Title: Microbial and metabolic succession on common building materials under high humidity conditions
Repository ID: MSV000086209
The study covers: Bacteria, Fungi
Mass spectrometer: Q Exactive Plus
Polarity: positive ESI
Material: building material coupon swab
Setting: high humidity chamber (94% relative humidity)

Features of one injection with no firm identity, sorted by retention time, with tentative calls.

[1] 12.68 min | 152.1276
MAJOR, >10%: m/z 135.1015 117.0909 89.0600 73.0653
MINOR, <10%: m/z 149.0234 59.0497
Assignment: Likely 2-(2-Ethoxyethoxy)ethanol, CCOCCOCCO (C6H14O3, [M+NH4]+). Estimated probability 0.81.
Ranked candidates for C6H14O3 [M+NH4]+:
81% 2-(2-Ethoxyethoxy)ethanol, CCOCCOCCO
19% something else
Fragment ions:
m/z 59.0497 C3H7O+ (loss of C3H11NO2)
m/z 73.0653 C4H9O+ from *CCOCC
m/z 89.0600 C4H9O2+ (loss of C2H9NO)
m/z 117.0909 C6H13O2+ (loss of H2O + NH3)
m/z 135.1015 C6H15O3+ (loss of NH3)

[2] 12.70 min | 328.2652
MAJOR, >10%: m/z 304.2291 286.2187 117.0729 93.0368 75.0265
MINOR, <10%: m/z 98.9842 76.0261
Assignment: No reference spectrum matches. Ranked ion formulas (unconfirmed): C19H38NOS+ 0.39. Neutral losses: C3H6 to 286.2187.

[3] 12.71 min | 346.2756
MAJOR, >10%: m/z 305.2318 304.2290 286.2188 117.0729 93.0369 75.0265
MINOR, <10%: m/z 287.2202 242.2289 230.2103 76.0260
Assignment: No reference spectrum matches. Ranked ion formulas (unconfirmed): C19H40NO2S+ 0.12. Neutral losses: C3H6 to 304.2290.

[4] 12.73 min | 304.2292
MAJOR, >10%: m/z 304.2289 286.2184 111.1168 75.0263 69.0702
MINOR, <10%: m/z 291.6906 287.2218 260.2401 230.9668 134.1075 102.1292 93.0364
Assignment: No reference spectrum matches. Ranked ion formulas (unconfirmed): C16H34NO2S+ 0.60. Top candidate: [M+H]+ of C16H33NO2S. Under C16H34NO2S+: fragment formulas: 286.2184 C16H32NOS+, 260.2401 C15H34NS+, 111.1168 C8H15+, 93.0364 C3H9OS+, 75.0263 C3H7S+, 69.0702 C5H9+. Neutral losses: H2O to 286.2184.

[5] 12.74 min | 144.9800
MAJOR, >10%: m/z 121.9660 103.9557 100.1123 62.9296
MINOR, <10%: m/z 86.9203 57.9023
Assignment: Reads as inorganic or metal-containing ion. Estimated probability 0.80.

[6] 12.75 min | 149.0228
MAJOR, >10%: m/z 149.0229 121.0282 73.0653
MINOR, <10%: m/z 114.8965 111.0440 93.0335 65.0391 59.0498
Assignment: The ion is C8H5O3+.

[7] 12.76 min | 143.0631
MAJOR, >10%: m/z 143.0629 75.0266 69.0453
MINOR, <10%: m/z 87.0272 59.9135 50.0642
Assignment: Ion C6H11N2S+, likely [M+H]+ of C6H10N2S; structure open. Estimated probability 0.89.
Fragment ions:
m/z 69.0453 C3H5N2+ (loss of C3H6S)
m/z 75.0266 C3H7S+ (loss of C3H4N2)
m/z 87.0272 C4H7S+ (loss of C2H4N2)
m/z 143.0629 C6H11N2S+ precursor

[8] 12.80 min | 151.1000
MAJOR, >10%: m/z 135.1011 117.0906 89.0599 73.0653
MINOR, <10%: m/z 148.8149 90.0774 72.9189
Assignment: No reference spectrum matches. Formula: undetermined.

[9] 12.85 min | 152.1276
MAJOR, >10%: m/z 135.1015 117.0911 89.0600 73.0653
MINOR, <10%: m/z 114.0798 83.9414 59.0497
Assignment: Likely 2-(2-Ethoxyethoxy)ethanol, CCOCCOCCO (C6H14O3, [M+NH4]+). Estimated probability 0.81.
Ranked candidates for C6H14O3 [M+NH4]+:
81% 2-(2-Ethoxyethoxy)ethanol, CCOCCOCCO
19% something else
Fragment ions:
m/z 59.0497 C3H7O+ (loss of C3H11NO2)
m/z 73.0653 C4H9O+ from *CCOCC
m/z 89.0600 C4H9O2+ (loss of C2H9NO)
m/z 117.0911 C6H13O2+ (loss of H2O + NH3)
m/z 135.1015 C6H15O3+ (loss of NH3)

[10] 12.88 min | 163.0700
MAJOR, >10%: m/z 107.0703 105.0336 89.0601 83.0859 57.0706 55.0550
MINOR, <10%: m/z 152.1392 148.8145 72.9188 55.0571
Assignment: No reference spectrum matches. Ranked ion formulas (unconfirmed): C5H11N2O4+ 0.29. Low-mass fragments fit 107.0703 C4H11O3+, 89.0601 C4H9O2+. Possible markers: 89.0601 (polyethylene glycol unit).

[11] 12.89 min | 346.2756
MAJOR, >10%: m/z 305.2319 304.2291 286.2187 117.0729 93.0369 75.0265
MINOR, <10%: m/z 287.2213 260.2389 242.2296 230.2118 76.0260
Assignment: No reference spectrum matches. Ranked ion formulas (unconfirmed): C19H40NO2S+ 0.10. Neutral losses: C3H6 to 304.2291.

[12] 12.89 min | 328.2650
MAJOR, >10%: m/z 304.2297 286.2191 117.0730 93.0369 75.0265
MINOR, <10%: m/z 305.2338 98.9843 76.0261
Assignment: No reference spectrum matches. Ranked ion formulas (unconfirmed): C19H38NOS+ 0.18. Neutral losses: C3H6 to 286.2191.

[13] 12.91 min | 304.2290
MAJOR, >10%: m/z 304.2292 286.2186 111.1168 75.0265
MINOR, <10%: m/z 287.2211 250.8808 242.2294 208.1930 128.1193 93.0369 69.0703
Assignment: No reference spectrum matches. Ranked ion formulas (unconfirmed): C16H34NO2S+ 0.52. Top candidate: [M+H]+ of C16H33NO2S. Under C16H34NO2S+: main product ions: 286.2186 C16H32NOS+, 111.1168 C8H15+, 93.0369 C3H9OS+, 75.0265 C3H7S+, 69.0703 C5H9+. Neutral losses: H2O to 286.2186.

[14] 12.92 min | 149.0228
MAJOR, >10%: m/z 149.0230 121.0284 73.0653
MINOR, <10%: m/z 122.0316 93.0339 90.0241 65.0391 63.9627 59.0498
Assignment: The ion is C8H5O3+. A better scan would help confirm this.

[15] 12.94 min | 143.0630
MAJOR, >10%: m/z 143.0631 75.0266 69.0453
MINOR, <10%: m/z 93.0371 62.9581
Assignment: Ion C6H11N2S+, likely [M+H]+ of C6H10N2S; structure open. A better scan would help confirm this. Estimated probability 0.83.
Ranked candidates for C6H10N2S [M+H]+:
11% 2-pyrazol-1-ylpropane-2-thiol, CC(C)(S)n1cccn1
5% 1-imidazol-1-ylpropane-2-thiol, CC(S)Cn1ccnc1
5% 3-imidazol-1-ylpropane-1-thiol, SCCCn1ccnc1
79% something else
Fragment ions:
m/z 69.0453 C3H5N2+ (loss of C3H6S)
m/z 75.0266 C3H7S+ (loss of C3H4N2)
m/z 143.0631 C6H11N2S+ precursor

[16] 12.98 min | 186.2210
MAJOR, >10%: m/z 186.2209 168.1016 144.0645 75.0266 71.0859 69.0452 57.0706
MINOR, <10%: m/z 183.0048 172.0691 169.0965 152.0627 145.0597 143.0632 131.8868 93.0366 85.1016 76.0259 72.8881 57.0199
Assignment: The ion is C12H28N+.
